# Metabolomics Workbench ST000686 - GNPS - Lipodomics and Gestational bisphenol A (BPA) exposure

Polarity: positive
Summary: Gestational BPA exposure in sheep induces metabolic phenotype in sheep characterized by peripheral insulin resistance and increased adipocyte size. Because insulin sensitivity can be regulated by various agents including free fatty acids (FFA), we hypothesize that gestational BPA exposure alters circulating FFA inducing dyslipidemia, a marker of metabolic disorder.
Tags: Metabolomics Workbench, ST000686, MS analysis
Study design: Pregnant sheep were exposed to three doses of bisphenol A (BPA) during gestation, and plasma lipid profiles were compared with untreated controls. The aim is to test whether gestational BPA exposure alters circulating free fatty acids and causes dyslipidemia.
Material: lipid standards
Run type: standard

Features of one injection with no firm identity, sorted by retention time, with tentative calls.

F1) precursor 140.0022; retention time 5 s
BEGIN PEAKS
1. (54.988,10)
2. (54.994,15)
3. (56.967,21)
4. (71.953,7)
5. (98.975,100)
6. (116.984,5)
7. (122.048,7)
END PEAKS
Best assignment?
Likely inorganic or metal-containing ion. Estimated probability 0.80.

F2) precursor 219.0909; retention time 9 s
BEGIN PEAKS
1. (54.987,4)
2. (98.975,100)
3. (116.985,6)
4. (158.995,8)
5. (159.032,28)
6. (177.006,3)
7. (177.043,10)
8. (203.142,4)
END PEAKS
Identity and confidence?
Likely metal adduct ion. Estimated probability 0.71.

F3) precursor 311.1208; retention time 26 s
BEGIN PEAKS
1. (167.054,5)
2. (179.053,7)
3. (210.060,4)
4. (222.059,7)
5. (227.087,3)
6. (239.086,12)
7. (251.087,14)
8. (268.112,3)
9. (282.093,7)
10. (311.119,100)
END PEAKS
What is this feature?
Ion formula probably C8H16N8NaO4+. Estimated probability 0.59.
Peaks: m/z 210.060 C5H9N5NaO3+ | m/z 222.059 C6H9N5NaO3+ (loss of C2H7N3O) | m/z 239.086 C6H12N6NaO3+ (loss of C2H4N2O) | m/z 251.087 C7H12N6NaO3+ (loss of CH4N2O) | m/z 268.112 C7H15N7NaO3+ (loss of HNCO) | m/z 282.093 C7H13N7NaO4+ (loss of CH3N) | m/z 311.119 C8H16N8NaO4+ (precursor)
Possible structures for C8H16N8O4 [M+Na]+ (probability): 0.17 O=C1NCNC(=O)NCNC(=O)NCNC(=O)NCN1 (in silico) | 0.83 none of these

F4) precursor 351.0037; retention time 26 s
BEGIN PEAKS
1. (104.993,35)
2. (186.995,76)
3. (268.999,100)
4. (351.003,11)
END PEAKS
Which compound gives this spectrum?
Probably not a sample metabolite as such: salt cluster ion, C8H12O8Na5+. Estimated probability 0.88.

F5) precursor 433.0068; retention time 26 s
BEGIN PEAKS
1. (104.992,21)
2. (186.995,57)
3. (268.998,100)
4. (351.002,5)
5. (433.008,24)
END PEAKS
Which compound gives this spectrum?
Probably not a sample metabolite as such: salt cluster ion, C10H15O10Na6+. Estimated probability 0.83.

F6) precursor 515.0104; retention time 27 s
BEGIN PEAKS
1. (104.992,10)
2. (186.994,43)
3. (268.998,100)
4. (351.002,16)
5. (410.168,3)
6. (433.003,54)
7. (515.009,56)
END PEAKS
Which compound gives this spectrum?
Probably not a sample metabolite as such: salt cluster ion, C12H18O12Na7+. Estimated probability 0.92.

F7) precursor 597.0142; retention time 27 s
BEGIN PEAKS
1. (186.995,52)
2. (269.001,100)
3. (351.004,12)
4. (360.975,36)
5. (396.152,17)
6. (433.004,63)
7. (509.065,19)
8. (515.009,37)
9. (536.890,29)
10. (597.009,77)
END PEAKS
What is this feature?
Probably not a sample metabolite as such: salt cluster ion, C14H21O14Na8+. Estimated probability 0.87.

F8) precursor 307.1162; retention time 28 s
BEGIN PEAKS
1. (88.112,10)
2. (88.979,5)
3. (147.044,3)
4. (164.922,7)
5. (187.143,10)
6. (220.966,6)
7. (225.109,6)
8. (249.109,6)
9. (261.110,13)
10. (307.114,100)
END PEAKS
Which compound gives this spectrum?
Ion formula probably C14H20NaO6+.

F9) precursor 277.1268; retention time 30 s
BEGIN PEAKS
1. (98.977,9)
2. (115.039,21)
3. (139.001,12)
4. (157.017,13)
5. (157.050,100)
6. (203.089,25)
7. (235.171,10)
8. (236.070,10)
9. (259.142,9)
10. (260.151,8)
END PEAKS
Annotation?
Fragments with one fitting formula: 115.039 C5H7O3+.

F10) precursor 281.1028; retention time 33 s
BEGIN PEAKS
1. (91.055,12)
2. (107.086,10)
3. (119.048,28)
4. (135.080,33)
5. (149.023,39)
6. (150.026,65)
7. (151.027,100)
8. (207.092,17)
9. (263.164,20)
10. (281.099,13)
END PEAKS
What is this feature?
Neutral losses: C6H10O5 to 119.048. Fragments with one fitting formula: 107.086 C8H11+, 91.055 C7H7+.

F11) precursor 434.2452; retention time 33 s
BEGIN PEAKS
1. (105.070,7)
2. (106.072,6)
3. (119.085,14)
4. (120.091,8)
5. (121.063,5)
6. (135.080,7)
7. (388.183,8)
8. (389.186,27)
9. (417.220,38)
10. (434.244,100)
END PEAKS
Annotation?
Ion formula probably C26H32N3O3+. Estimated probability 0.78.
Peaks: m/z 105.070 C8H9+ | m/z 119.085 C9H11+ | m/z 135.080 C9H11O+ | m/z 389.186 C24H25N2O3+ (loss of C2H7N) | m/z 417.220 C26H29N2O3+ (loss of NH3) | m/z 434.244 C26H32N3O3+ (precursor)

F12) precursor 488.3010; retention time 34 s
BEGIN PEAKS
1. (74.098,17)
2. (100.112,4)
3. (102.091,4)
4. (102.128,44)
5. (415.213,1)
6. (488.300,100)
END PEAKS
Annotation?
Tentative formulas, best first: C28H42NO6+ (79% of fragment height). Under C28H42NO6+: assigned ions: 102.128 C6H16N+, 102.091 C5H12NO+, 100.112 C6H14N+, 74.098 C4H12N+.

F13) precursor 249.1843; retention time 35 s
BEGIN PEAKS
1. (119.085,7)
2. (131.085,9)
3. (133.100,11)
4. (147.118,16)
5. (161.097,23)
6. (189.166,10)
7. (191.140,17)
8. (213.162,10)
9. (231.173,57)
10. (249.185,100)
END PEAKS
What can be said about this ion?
C16H25O2+; most likely C16H24O2 as [M+H]+. No structure assigned. Estimated probability 0.80.
Peaks: m/z 119.085 C9H11+ | m/z 131.085 C10H11+ | m/z 133.100 C10H13+ | m/z 161.097 C11H13O+ (loss of C5H12O) | m/z 231.173 C16H23O+ (loss of H2O) | m/z 249.185 C16H25O2+ (precursor)

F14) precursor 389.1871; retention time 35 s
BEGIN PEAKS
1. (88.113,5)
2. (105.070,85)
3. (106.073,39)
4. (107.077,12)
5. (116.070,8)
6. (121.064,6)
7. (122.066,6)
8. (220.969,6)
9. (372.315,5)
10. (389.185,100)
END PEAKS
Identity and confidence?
Fragments with one fitting formula: 116.070 C5H10NO2+, 105.070 C8H9+, 88.113 C5H14N+.

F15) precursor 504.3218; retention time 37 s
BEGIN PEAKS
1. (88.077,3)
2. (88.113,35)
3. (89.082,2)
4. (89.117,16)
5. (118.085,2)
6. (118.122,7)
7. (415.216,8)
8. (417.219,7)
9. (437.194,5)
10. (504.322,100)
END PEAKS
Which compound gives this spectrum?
Fragments with one fitting formula: 118.122 C6H16NO+, 118.085 C5H12NO2+, 88.113 C5H14N+.

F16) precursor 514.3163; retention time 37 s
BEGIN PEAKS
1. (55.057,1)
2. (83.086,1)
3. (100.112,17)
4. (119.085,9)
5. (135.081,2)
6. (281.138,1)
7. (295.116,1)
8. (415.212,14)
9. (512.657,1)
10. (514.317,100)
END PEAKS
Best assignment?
Fragments with one fitting formula: 100.112 C6H14N+, 83.086 C6H11+. Tentative formulas, best first: C30H44NO6+ (90% of fragment height).

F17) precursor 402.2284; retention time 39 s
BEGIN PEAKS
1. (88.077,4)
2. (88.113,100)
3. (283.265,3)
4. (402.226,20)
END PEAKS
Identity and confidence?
Fragments with one fitting formula: 88.113 C5H14N+. Tentative formulas, best first: C23H32NO5+ (55% of fragment height); C20H36NO5S+ (65% of fragment height).

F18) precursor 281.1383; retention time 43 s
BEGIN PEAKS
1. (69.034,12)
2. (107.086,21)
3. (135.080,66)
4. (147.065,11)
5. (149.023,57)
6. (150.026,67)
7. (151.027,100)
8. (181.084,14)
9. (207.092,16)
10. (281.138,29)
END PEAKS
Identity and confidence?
C15H21O5+; most likely C15H20O5 as [M+H]+. No structure assigned.

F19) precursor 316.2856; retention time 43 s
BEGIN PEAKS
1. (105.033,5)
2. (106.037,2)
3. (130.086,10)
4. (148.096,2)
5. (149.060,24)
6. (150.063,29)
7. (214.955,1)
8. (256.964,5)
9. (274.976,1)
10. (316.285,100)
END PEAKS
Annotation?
Ion formula probably C18H38NO3+.

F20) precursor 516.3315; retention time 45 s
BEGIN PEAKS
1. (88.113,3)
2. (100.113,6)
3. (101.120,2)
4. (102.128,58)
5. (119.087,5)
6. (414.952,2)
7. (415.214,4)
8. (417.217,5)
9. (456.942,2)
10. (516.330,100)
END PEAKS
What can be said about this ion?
Fragments with one fitting formula: 119.087 C9H11+, 102.128 C6H16N+, 100.113 C6H14N+. Tentative formulas, best first: C30H46NO6+ (67% of fragment height).

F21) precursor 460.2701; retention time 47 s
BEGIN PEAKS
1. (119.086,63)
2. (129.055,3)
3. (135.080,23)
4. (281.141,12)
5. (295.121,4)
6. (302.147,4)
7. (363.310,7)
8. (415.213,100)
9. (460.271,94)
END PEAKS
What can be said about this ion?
Ion formula probably C26H38NO6+. Estimated probability 0.59.
Peaks: m/z 119.086 C9H11+ | m/z 135.080 C9H11O+ | m/z 415.213 C24H31O6+ (loss of C2H7N) | m/z 460.271 C26H38NO6+ (precursor)

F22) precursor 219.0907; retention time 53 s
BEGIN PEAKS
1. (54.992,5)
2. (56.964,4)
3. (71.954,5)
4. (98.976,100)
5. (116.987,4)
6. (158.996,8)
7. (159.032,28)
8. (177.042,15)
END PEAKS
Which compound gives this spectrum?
Likely metal adduct ion. Estimated probability 0.71.

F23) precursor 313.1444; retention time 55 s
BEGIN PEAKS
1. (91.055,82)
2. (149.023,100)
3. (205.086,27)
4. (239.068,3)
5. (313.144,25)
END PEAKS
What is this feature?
Likely Benzyl butyl phthalate, CCCCOC(=O)c1ccccc1C(=O)OCc1ccccc1 or a close isomer (C19H20O4, [M+H]+). Likely class: Benzene and substituted derivatives. Estimated probability 0.90.
Peaks: m/z 91.055 C7H7+ | m/z 149.023 C8H5O3+ | m/z 205.086 C12H13O3+ | m/z 313.144 C19H21O4+ (precursor)
Possible structures for C19H20O4 [M+H]+ (probability): 0.90 Benzyl butyl phthalate, CCCCOC(=O)c1ccccc1C(=O)OCc1ccccc1 | 0.10 none of these

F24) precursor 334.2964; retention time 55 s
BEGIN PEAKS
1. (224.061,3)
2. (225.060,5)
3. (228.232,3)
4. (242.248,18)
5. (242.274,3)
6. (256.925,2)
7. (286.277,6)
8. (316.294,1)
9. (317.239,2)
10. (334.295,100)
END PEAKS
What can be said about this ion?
C18H40NO4+; most likely C18H39NO4 as [M+H]+. No structure assigned. A better scan would help confirm this. Estimated probability 0.88.
Peaks: m/z 228.232 C14H30NO+ | m/z 242.248 C15H32NO+ (loss of C3H8O3) | m/z 334.295 C18H40NO4+ (precursor)
Possible structures for C18H39NO4 [M+H]+ (probability): 0.11 CCCCCCCCCCCC[N+]([O-])(CCO)CCOCCO (in silico) | 0.10 3-[2,3-dihydroxypropyl(dodecyl)amino]propane-1,2-diol, CCCCCCCCCCCCN(CC(O)CO)CC(O)CO | 0.79 none of these

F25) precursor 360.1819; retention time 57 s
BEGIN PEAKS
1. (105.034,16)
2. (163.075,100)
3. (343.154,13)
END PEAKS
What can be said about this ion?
[M+NH4]+ of C20H22O5; a weak lead is Di(propylene glycol) dibenzoate, CC(COCC(C)OC(=O)c1ccccc1)OC(=O)c1ccccc1 or something close to it. Estimated probability 0.64.
Peaks: m/z 105.034 C7H5O+ | m/z 163.075 C10H11O2+ | m/z 343.154 C20H23O5+ (loss of NH3)
Possible structures for C20H22O5 [M+NH4]+ (probability): 0.29 Di(propylene glycol) dibenzoate, CC(COCC(C)OC(=O)c1ccccc1)OC(=O)c1ccccc1 | 0.10 2-(2-benzoyloxypropoxy)propyl benzoate, CC(COC(=O)c1ccccc1)OCC(C)OC(=O)c1ccccc1 | 0.08 2-(1-benzoyloxypropan-2-yloxy)propyl benzoate, CC(COC(=O)c1ccccc1)OC(C)COC(=O)c1ccccc1 | 0.07 3-(3-benzoyloxypropoxy)propyl benzoate, O=C(OCCCOCCCOC(=O)c1ccccc1)c1ccccc1 | 0.46 none of these

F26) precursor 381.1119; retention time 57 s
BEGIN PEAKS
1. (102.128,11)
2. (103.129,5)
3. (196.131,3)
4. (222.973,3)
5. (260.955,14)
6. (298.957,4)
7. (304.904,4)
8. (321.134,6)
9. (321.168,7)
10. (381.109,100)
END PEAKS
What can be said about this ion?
Composition C20H22KO5+; not identified further. Another ion of the same compound would help confirm this.

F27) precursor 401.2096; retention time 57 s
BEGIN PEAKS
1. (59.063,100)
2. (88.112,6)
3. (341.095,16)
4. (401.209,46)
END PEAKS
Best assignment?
Ion formula probably C22H29N2O5+. Another ion of the same compound would help confirm this. Much of the strong signal is not assigned to this ion.

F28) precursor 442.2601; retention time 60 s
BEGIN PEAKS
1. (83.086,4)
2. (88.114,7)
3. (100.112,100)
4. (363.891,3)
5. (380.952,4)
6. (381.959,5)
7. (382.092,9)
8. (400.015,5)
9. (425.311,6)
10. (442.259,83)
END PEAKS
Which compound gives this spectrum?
Fragments with one fitting formula: 100.112 C6H14N+. Tentative formulas, best first: C26H36NO5+ (40% of fragment height).

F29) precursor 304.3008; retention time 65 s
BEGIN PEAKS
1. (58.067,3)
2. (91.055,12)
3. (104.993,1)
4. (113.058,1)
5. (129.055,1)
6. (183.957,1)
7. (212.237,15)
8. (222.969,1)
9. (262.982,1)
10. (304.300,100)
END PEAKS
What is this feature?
Composition C21H38N+; not identified further. A better scan would help confirm this. Estimated probability 0.98.
Peaks: m/z 91.055 C7H7+ | m/z 212.237 C14H30N+ (loss of C7H8) | m/z 304.300 C21H38N+ (precursor)

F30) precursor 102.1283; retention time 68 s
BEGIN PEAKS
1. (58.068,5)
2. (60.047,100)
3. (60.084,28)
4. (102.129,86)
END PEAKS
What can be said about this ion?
Ion formula probably C6H16N+. Much of the strong signal is not assigned to this ion.
